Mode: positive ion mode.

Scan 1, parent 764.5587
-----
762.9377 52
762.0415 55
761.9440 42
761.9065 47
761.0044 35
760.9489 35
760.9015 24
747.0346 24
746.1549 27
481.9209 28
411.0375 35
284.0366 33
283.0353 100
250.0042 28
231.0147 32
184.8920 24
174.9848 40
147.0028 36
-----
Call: Tentative composition C42H79NNaO9+. Another ion of the same compound would help confirm this. Observed at 552 s.

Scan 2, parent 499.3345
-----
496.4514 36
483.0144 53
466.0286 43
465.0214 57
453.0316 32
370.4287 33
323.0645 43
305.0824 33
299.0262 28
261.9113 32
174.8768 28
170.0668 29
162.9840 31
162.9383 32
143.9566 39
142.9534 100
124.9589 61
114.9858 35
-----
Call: Tentative composition C29H48NaO5+. Another ion of the same compound would help confirm this. Some main peaks are unassigned, so the spectrum may be mixed. Observed at 559 s.

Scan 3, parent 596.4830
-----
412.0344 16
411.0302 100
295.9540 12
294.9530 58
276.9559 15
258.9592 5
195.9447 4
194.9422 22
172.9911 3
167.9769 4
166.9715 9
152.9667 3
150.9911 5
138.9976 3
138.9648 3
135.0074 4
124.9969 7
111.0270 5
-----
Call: Tentative composition C35H66NO6+. This scan alone may not settle the call. Some main peaks are unassigned, so the spectrum may be mixed. Observed at 561 s.

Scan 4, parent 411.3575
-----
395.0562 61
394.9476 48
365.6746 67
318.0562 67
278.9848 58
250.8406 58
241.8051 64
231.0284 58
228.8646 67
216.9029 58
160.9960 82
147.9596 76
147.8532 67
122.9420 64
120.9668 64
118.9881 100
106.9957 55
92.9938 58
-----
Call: Tentative composition C29H47O+. Possibly formed in the source. Observed at 562 s.

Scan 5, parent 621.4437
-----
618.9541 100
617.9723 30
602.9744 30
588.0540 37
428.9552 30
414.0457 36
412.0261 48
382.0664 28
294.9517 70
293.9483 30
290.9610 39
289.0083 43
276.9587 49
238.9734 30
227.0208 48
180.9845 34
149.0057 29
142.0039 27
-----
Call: Tentative composition C38H62NaO5+. Another ion of the same compound would help confirm this. Some main peaks are unassigned, so the spectrum may be mixed. Observed at 562 s.

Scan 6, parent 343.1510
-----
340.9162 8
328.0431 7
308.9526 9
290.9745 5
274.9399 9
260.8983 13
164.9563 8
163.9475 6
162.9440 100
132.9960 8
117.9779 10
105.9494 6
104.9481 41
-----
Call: Tentative composition C20H23O5+. This scan alone may not settle the call. Some main peaks are unassigned, so the spectrum may be mixed. Observed at 564 s.

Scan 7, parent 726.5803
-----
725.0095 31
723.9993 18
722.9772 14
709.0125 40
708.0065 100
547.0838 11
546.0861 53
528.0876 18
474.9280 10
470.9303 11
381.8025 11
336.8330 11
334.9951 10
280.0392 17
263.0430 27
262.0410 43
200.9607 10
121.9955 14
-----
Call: Tentative composition C42H80NO8+. This scan alone may not settle the call. Some main peaks are unassigned, so the spectrum may be mixed. Observed at 567 s.

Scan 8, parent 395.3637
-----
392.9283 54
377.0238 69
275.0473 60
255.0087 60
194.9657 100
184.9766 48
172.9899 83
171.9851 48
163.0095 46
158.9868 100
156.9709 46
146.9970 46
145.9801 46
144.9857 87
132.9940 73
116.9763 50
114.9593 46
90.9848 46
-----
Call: Tentative composition C29H47+. Possibly formed in the source. Observed at 569 s.

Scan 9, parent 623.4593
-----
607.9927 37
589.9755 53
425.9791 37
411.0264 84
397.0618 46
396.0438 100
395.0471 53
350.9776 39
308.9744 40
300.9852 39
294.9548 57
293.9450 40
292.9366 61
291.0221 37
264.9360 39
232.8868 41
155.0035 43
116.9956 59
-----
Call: Tentative composition C38H64NaO5+. Another ion of the same compound would help confirm this. Observed at 569 s.

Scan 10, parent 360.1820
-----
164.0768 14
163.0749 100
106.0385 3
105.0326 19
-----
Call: Peaks explained: 163.0749 C10H11O2+, 105.0326 C7H5O+. [M+NH4]+ of C20H22O5; probably Di(propylene glycol) dibenzoate, CC(COCC(C)OC(=O)c1ccccc1)OC(=O)c1ccccc1 or a near isomer. Class: Benzene and substituted derivatives. Confidence 0.82. Observed at 579 s.
Ranked candidates for C20H22O5 [M+NH4]+: Di(propylene glycol) dibenzoate, CC(COCC(C)OC(=O)c1ccccc1)OC(=O)c1ccccc1 (0.34); 2-(2-benzoyloxypropoxy)propyl benzoate, CC(COC(=O)c1ccccc1)OCC(C)OC(=O)c1ccccc1 (0.14); 2-(1-benzoyloxypropan-2-yloxy)propyl benzoate, CC(COC(=O)c1ccccc1)OC(C)COC(=O)c1ccccc1 (0.06); 3-(3-benzoyloxypropoxy)propyl benzoate, O=C(OCCCOCCCOC(=O)c1ccccc1)c1ccccc1 (0.04); not listed (0.42)

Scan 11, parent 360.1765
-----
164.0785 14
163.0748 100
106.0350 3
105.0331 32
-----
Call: Peaks explained: 163.0748 C10H11O2+, 105.0331 C7H5O+. [M+NH4]+ of C20H22O5; probably Di(propylene glycol) dibenzoate, CC(COCC(C)OC(=O)c1ccccc1)OC(=O)c1ccccc1 or a near isomer. Class: Benzene and substituted derivatives. Confidence 0.82. Observed at 589 s.
Ranked candidates for C20H22O5 [M+NH4]+: Di(propylene glycol) dibenzoate, CC(COCC(C)OC(=O)c1ccccc1)OC(=O)c1ccccc1 (0.34); 2-(2-benzoyloxypropoxy)propyl benzoate, CC(COC(=O)c1ccccc1)OCC(C)OC(=O)c1ccccc1 (0.14); 2-(1-benzoyloxypropan-2-yloxy)propyl benzoate, CC(COC(=O)c1ccccc1)OC(C)COC(=O)c1ccccc1 (0.06); 3-(3-benzoyloxypropoxy)propyl benzoate, O=C(OCCCOCCCOC(=O)c1ccccc1)c1ccccc1 (0.04); not listed (0.42)

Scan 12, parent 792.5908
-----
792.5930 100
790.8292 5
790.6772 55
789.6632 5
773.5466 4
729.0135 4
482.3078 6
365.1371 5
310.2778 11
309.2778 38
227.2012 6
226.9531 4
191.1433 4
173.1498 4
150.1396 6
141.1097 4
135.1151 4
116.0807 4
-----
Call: Ion formula C44H83NNaO9+; adduct and structure open. Another ion of the same compound would help confirm this. Observed at 589 s.

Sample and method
Organism or sample type: Homo sapiens
MS platform: maXis
Material: skin swab
Dataset: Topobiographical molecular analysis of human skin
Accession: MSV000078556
